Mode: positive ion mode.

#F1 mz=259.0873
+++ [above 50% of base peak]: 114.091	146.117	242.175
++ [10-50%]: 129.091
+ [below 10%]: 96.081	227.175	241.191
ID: Fragments with one fitting formula: 114.091 C6H12NO+, 96.081 C6H10N+. Observed at 3.4 min.

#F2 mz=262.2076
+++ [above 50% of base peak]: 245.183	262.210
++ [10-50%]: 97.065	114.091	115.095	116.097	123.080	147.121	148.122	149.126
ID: Unassigned. Observed at 3.5 min.

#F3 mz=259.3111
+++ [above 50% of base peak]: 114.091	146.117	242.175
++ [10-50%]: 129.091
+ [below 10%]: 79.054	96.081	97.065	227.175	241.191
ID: Not annotated. Observed at 3.4 min.

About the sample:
Source given for the study: environmental samples
Instrument: Q Exactive
Preparation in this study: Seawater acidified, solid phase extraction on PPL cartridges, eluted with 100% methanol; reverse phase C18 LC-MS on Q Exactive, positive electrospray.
Extract: solid phase extraction (PPL), methanol
Method: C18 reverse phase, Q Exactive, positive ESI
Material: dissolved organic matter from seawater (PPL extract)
Title: Lab ETNP 2017 and 2018
MassIVE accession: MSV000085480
